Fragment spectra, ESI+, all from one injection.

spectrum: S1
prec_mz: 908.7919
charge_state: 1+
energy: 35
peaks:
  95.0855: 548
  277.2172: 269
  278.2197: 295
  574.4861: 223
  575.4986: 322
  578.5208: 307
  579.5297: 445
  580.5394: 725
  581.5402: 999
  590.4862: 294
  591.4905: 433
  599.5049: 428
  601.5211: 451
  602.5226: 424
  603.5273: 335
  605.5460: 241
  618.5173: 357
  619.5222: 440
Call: Best ion formula, uncertain: C55H106NO8+. RT = 10.9 min

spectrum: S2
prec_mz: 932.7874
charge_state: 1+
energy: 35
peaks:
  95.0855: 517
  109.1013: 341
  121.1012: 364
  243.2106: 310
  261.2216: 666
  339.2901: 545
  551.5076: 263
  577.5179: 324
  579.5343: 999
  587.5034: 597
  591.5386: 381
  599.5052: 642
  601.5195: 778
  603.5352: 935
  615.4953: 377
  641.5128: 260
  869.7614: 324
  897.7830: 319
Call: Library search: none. Formula: undetermined. By mass alone: 121.1012 C9H13+, 109.1013 C8H13+, 95.0855 C7H11+. The spectrum may be mixed. RT = 10.9 min

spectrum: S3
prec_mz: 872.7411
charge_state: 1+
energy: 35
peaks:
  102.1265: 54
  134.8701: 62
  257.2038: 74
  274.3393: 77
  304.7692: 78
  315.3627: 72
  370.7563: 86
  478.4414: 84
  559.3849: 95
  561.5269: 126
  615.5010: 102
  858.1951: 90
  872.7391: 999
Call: Best ion formula, uncertain: C55H99O7+. What was isolated is the M+1 isotope of that ion. RT = 10.9 min

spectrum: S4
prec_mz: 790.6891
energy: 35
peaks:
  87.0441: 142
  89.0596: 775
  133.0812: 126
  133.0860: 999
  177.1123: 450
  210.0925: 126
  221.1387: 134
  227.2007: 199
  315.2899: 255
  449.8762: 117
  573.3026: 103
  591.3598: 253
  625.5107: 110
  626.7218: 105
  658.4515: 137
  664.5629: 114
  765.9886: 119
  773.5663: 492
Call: Best ion formula, uncertain: C49H92NO6+. The spectrum may be mixed. RT = 10.9 min.
Peak assignments: 87.0441 C4H7O2+ | 227.2007 C14H27O2+ | 315.2899 C19H39O3+ | 664.5629 C41H76O6+•

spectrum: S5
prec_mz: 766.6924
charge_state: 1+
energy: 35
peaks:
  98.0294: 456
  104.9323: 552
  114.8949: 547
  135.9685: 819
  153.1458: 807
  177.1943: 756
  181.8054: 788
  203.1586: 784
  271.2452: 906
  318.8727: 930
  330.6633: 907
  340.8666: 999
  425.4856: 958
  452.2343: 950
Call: Best ion formula, uncertain: C47H92NO6+. This scan alone may not settle the call. Some main peaks are unassigned, so the spectrum may be mixed. RT = 10.9 min

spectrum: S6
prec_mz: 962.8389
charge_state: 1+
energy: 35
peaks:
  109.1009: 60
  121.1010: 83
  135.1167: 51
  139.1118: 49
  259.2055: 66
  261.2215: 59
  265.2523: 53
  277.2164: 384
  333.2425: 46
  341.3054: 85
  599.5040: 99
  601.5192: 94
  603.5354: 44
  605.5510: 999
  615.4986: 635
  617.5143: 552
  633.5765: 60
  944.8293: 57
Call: Best ion formula, uncertain: C59H112NO8+. RT = 10.9 min.
Peak assignments: 109.1009 C8H13+ | 121.1010 C9H13+ | 135.1167 C10H15+ | 139.1118 C9H15O+ | 259.2055 C18H27O+ | 261.2215 C18H29O+ | 265.2523 C18H33O+ | 277.2164 C18H29O2+ | 333.2425 C21H33O3+ | 341.3054 C21H41O3+ | 601.5192 C39H69O4+ | 603.5354 C39H71O4+ | 605.5510 C39H73O4+ | 617.5143 C39H69O5+ | 944.8293 C59H110NO7+

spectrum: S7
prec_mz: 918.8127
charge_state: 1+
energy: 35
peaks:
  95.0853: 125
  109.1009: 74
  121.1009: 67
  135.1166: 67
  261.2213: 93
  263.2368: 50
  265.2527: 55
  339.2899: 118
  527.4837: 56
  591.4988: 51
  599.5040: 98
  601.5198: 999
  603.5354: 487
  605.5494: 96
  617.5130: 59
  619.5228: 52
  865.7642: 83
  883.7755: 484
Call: Likely formula C57H104O7 ([M+NH4]+, ion C57H108NO7+). RT = 10.9 min.
Peak assignments: 95.0853 C7H11+ | 109.1009 C8H13+ | 121.1009 C9H13+ | 135.1166 C10H15+ | 261.2213 C18H29O+ | 263.2368 C18H31O+ | 265.2527 C18H33O+ | 339.2899 C21H39O3+ | 527.4837 C36H63O2+ | 591.4988 C37H67O5+ | 601.5198 C39H69O4+ | 603.5354 C39H71O4+ | 605.5494 C39H73O4+ | 617.5130 C39H69O5+ | 865.7642 C57H101O5+ | 883.7755 C57H103O6+

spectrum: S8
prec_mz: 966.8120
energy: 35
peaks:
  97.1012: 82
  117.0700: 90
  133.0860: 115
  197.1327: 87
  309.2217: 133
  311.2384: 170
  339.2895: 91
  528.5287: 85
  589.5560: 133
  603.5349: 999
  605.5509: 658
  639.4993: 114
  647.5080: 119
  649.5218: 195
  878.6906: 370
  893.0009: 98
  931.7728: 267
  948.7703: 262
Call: Best ion formula, uncertain: C59H109NNaO7+. This ion alone may not settle the call. RT = 10.9 min.
Peak assignments: 97.1012 C7H13+ | 117.0700 C9H9+ | 197.1327 C15H17+ | 309.2217 C22H29O+ | 339.2895 C21H39O3+ | 589.5560 C39H73O3+ | 603.5349 C39H71O4+ | 605.5509 C39H73O4+

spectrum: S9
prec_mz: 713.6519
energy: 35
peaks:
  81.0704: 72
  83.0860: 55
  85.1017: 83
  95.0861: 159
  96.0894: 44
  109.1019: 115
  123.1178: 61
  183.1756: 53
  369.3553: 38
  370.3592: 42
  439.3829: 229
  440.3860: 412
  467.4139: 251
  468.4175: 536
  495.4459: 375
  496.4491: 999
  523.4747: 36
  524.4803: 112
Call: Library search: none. Formula: undetermined. By mass alone: 95.0861 C7H11+, 85.1017 C6H13+, 83.0860 C6H11+, 81.0704 C6H9+. RT = 10.9 min

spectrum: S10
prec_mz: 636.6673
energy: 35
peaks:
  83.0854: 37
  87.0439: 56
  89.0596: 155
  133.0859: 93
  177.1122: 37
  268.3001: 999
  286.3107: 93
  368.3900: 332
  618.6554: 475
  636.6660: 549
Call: Likely formula C42H85NO2 ([M+H]+, ion C42H86NO2+). The spectrum may be mixed. RT = 10.9 min.
Chance of each structure for C42H85NO2 [M+H]+: N-[(2S,3R)-3-hydroxyoctadecan-2-yl]tetracosanamide, CCCCCCCCCCCCCCCCCCCCCCCC(=O)NC(C)C(O)CCCCCCCCCCCCCCC 30% | N-(1-hydroxyoctadecan-2-yl)tetracosanamide, CCCCCCCCCCCCCCCCCCCCCCCC(=O)NC(CO)CCCCCCCCCCCCCCCC 5% | something else 65%
Peak assignments: 87.0439 C4H7O2+ | 268.3001 C18H38N+ | 286.3107 C18H40NO+ | 368.3900 C24H50NO+ | 618.6554 C42H84NO+ | 636.6660 precursor

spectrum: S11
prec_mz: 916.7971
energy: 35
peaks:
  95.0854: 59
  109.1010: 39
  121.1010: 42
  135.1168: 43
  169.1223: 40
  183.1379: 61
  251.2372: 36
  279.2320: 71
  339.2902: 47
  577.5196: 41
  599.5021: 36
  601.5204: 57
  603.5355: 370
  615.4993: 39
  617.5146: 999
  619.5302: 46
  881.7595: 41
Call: Best ion formula, uncertain: C57H106NO7+. RT = 10.9 min.
Peak assignments: 95.0854 C7H11+ | 121.1010 C9H13+ | 135.1168 C10H15+ | 169.1223 C10H17O2+ | 183.1379 C11H19O2+ | 279.2320 C18H31O2+ | 339.2902 C21H39O3+ | 577.5196 C37H69O4+ | 601.5204 C39H69O4+ | 603.5355 C39H71O4+ | 617.5146 C39H69O5+ | 619.5302 C39H71O5+ | 881.7595 C57H101O6+

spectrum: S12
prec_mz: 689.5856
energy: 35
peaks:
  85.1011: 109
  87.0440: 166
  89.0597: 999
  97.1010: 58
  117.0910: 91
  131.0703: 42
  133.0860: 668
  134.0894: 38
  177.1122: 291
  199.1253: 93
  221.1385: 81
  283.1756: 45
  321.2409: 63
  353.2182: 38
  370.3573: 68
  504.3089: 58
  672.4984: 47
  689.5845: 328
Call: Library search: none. Formula: undetermined. By mass alone: 117.0910 C6H13O2+, 97.1010 C7H13+, 89.0597 C4H9O2+, 87.0440 C4H7O2+, 85.1011 C6H13+. The spectrum may be mixed. RT = 10.9 min

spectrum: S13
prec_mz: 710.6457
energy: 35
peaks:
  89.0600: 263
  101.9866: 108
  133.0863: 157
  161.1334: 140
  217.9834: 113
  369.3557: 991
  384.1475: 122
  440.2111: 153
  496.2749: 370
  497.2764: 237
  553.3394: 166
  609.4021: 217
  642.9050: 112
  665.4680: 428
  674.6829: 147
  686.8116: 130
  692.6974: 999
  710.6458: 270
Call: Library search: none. Formula: undetermined. By mass alone: 89.0600 C4H9O2+. RT = 10.9 min

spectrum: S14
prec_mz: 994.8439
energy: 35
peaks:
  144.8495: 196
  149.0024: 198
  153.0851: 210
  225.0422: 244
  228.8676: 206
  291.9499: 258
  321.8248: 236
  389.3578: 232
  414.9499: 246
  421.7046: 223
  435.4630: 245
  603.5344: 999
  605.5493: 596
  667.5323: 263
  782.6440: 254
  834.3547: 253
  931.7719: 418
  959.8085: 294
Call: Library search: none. Formula: undetermined. RT = 10.9 min

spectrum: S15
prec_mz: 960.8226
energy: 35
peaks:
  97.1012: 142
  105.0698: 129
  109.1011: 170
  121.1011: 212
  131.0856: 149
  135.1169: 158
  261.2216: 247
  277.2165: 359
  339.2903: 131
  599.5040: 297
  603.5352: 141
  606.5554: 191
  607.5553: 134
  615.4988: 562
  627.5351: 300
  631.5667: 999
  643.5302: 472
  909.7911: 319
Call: Best ion formula, uncertain: C59H110NO8+. RT = 10.9 min.
Peak assignments: 97.1012 C7H13+ | 105.0698 C8H9+ | 109.1011 C8H13+ | 121.1011 C9H13+ | 131.0856 C10H11+ | 135.1169 C10H15+ | 261.2216 C18H29O+ | 277.2165 C18H29O2+ | 339.2903 C21H39O3+ | 599.5040 C39H67O4+ | 603.5352 C39H71O4+ | 615.4988 C39H67O5+ | 627.5351 C41H71O4+ | 631.5667 C41H75O4+ | 643.5302 C41H71O5+

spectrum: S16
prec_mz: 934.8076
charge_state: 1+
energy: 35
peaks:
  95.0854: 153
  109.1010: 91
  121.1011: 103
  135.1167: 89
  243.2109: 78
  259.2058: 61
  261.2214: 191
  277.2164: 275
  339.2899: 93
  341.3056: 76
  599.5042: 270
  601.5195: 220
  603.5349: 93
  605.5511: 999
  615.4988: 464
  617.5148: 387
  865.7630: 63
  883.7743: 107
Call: Best ion formula, uncertain: C57H108NO8+. RT = 10.9 min.
Peak assignments: 95.0854 C7H11+ | 109.1010 C8H13+ | 121.1011 C9H13+ | 135.1167 C10H15+ | 243.2109 C18H27+ | 259.2058 C18H27O+ | 261.2214 C18H29O+ | 277.2164 C18H29O2+ | 339.2899 C21H39O3+ | 341.3056 C21H41O3+ | 601.5195 C39H69O4+ | 603.5349 C39H71O4+ | 605.5511 C39H73O4+ | 617.5148 C39H69O5+

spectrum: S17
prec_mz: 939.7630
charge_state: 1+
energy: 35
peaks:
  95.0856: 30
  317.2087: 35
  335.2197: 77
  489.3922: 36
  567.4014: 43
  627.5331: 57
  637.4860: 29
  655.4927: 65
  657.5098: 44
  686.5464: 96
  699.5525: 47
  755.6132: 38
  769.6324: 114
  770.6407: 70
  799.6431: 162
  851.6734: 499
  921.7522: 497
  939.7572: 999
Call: Best ion formula, uncertain: C57H104NaO8+. RT = 10.9 min.
Peak assignments: 95.0856 C7H11+ | 317.2087 C18H30NaO3+ | 335.2197 C18H32NaO4+ | 567.4014 C34H56NaO5+ | 655.4927 C39H68NaO6+ | 657.5098 C41H69O6+ | 699.5525 C42H76NaO6+ | 755.6132 C46H84NaO6+ | 851.6734 C52H92NaO7+ | 921.7522 C57H102NaO7+ | 939.7572 precursor

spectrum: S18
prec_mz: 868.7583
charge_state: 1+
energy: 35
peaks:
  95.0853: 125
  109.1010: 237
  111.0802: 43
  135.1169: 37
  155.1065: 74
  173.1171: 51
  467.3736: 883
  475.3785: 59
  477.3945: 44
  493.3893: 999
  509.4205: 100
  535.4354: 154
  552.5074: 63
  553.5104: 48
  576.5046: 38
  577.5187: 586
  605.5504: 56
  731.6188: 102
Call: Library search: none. Formula: undetermined. By mass alone: 173.1171 C9H17O3+, 155.1065 C9H15O2+, 109.1010 C8H13+, 95.0853 C7H11+. RT = 10.9 min

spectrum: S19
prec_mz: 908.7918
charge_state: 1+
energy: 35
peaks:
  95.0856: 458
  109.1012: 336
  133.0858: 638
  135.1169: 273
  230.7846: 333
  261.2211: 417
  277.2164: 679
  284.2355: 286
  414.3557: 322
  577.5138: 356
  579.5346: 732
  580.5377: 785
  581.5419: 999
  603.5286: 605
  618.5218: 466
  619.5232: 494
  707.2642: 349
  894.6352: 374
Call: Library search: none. Formula: undetermined. By mass alone: 135.1169 C10H15+, 109.1012 C8H13+, 95.0856 C7H11+. RT = 10.9 min

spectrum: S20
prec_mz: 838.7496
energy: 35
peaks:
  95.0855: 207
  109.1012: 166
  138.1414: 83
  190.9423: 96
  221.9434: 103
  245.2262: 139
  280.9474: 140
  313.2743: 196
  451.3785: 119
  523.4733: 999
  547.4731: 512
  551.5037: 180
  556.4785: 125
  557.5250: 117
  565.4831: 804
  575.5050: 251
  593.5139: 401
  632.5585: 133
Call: Best ion formula, uncertain: C51H100NO7+. RT = 11.0 min.
Peak assignments: 95.0855 C7H11+ | 109.1012 C8H13+ | 245.2262 C18H29+ | 313.2743 C19H37O3+ | 451.3785 C28H51O4+ | 523.4733 C33H63O4+ | 551.5037 C35H67O4+ | 565.4831 C35H65O5+ | 593.5139 C37H69O5+

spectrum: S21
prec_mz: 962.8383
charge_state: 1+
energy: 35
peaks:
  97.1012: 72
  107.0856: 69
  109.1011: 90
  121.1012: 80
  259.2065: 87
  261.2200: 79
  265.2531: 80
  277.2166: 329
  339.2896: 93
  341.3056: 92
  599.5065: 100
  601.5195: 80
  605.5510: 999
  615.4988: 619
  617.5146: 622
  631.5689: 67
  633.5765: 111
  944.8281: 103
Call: Best ion formula, uncertain: C59H112NO8+. RT = 11.0 min.
Peak assignments: 97.1012 C7H13+ | 107.0856 C8H11+ | 109.1011 C8H13+ | 121.1012 C9H13+ | 259.2065 C18H27O+ | 265.2531 C18H33O+ | 277.2166 C18H29O2+ | 339.2896 C21H39O3+ | 341.3056 C21H41O3+ | 601.5195 C39H69O4+ | 605.5510 C39H73O4+ | 617.5146 C39H69O5+ | 944.8281 C59H110NO7+

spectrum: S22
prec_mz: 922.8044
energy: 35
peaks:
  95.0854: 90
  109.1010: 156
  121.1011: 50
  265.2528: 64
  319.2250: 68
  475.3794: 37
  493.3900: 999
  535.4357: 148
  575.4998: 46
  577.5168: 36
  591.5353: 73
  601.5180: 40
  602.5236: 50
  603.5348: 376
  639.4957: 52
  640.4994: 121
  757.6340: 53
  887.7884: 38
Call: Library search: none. Formula: undetermined. By mass alone: 121.1011 C9H13+, 109.1010 C8H13+, 95.0854 C7H11+. The spectrum may be mixed. RT = 11.0 min

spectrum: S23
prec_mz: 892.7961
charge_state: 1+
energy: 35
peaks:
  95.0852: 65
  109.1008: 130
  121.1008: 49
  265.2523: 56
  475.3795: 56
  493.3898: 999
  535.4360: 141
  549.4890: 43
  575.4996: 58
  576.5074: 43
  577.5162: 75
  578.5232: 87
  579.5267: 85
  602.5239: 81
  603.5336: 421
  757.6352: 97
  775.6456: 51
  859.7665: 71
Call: Best ion formula, uncertain: C55H106NO7+. RT = 11.0 min.
Peak assignments: 95.0852 C7H11+ | 109.1008 C8H13+ | 121.1008 C9H13+ | 265.2523 C18H33O+ | 475.3795 C30H51O4+ | 493.3898 C30H53O5+ | 535.4360 C33H59O5+ | 549.4890 C35H65O4+ | 603.5336 C39H71O4+

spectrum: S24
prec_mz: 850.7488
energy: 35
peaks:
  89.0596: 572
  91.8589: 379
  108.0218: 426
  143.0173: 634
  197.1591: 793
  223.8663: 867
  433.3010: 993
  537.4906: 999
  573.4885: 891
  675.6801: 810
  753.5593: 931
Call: Best ion formula, uncertain: C52H100NO7+. This scan alone may not settle the call. RT = 11.0 min

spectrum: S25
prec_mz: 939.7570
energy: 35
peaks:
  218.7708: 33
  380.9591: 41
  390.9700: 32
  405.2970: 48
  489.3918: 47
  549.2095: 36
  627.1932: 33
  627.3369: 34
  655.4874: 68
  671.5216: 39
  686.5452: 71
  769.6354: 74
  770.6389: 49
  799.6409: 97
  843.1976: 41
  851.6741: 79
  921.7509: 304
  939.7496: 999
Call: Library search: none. Formula: undetermined. RT = 11.0 min

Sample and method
Organism: Homo sapiens
Mass spectrometer: Obitrap ID-X Tribrid
Run details: decomposition stage: Fresh; method: reversed-phase C18, positive ESI, lipidomics; material: tibial bone; clinical group: deceased body donor; time: 2-10 days (fresh, pre-placement)
Study: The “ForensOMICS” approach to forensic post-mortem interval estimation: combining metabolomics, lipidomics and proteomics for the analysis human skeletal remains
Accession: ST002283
